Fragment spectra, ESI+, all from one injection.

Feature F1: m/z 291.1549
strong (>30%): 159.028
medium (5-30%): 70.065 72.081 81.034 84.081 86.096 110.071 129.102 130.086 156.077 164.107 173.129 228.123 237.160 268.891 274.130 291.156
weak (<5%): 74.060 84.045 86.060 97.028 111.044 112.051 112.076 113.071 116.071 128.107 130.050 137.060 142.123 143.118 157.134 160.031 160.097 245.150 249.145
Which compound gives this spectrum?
Likely formula C12H22N2O6 ([M+H]+, ion C12H23N2O6+). It comes off at 22 s.

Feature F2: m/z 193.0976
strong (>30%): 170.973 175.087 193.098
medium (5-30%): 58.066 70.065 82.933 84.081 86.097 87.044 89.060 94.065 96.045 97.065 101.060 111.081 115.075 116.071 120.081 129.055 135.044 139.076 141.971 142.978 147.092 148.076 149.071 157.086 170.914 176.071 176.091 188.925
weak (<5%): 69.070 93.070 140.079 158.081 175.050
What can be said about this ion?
Precursor loses H2O to 175.087. Low-mass fragments fit 147.092 C9H11N2+, 139.076 C8H11O2+, 120.081 C8H10N+, 115.075 C6H11O2+, 111.081 C7H11O+, 101.060 C5H9O2+, 97.065 C6H9O+, 96.045 C5H6NO+, 94.065 C6H8N+, 89.060 C4H9O2+, 87.044 C4H7O2+, 84.081 C5H10N+, 70.065 C4H8N+, 58.066 C3H8N+. Formula: undetermined. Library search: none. It comes off at 30 s.

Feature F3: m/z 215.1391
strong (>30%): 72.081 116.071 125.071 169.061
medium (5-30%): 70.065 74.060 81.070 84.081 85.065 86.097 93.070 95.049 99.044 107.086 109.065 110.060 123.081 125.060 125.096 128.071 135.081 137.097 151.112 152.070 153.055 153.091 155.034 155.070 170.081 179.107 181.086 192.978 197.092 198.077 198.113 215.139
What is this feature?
Likely formula C10H18N2O3 ([M+H]+, ion C10H19N2O3+). Likely class: Carboxylic acids and derivatives. Estimated probability 0.81. It comes off at 37 s.
Peak formulas, by exact mass: 70.065 C4H8N+; 72.081 C4H10N+; 74.060 C3H8NO+; 81.070 C6H9+; 84.081 C5H10N+; 85.065 C5H9O+; 86.097 C5H12N+; 93.070 C7H9+; 95.049 C6H7O+; 99.044 C5H7O2+; 107.086 C8H11+; 109.065 C7H9O+; 110.060 C6H8NO+; 116.071 C5H10NO2+ loss of C5H9NO; 123.081 C8H11O+ loss of C2H8N2O2; 125.060 C7H9O2+ loss of C3H10N2O; 125.071 C6H9N2O+ loss of C4H10O2; 125.096 C8H13O+ loss of C2H6N2O2; 128.071 C6H10NO2+ loss of C4H9NO; 135.081 C9H11O+ loss of CH8N2O2; 137.097 C9H13O+ loss of CH6N2O2; 152.070 C8H10NO2+ loss of C2H9NO; 153.091 C9H13O2+ loss of CH6N2O; 155.070 C8H11O3+ loss of C2H8N2; 170.081 C8H12NO3+ loss of C2H7N; 198.113 C10H16NO3+ loss of NH3; 215.139 C10H19N2O3+ precursor

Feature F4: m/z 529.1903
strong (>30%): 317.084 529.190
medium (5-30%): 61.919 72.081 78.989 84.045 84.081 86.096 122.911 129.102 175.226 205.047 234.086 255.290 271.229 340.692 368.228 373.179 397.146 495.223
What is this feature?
Low-mass fragments fit 129.102 C6H13N2O+, 86.096 C5H12N+, 84.081 C5H10N+, 84.045 C4H6NO+, 72.081 C4H10N+. Commonly read as 86.096 (leucine or isoleucine immonium), 84.081 (lysine or pipecolate immonium), 84.045 (glutamate or glutamine fragment), though other structures fit. Formula: undetermined. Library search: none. It comes off at 135 s.

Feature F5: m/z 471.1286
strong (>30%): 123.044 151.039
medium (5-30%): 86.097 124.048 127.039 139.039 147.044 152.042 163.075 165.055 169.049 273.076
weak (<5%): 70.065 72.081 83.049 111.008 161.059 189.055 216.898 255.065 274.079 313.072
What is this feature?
Ion formula probably C24H23O10+. Estimated probability 0.82. It comes off at 161 s.
Peak formulas, by exact mass: 123.044 C7H7O2+; 127.039 C6H7O3+; 139.039 C7H7O3+; 147.044 C9H7O2+; 151.039 C8H7O3+; 163.075 C10H11O2+; 165.055 C9H9O3+; 169.049 C8H9O4+; 189.055 C11H9O3+; 273.076 C15H13O5+

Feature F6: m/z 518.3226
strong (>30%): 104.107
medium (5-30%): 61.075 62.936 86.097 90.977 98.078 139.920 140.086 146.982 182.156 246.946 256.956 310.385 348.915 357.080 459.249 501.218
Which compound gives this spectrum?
Probably LPC 16:0, C24H50NO7P, as [M+Na]+. This ion alone may not settle the call. Estimated probability 0.84. It comes off at 316 s.
Peak formulas, by exact mass: 86.097 C5H12N+; 104.107 C5H14NO+; 146.982 C2H5NaO4P+; 459.249 C21H41NaO7P+ loss of C3H9N
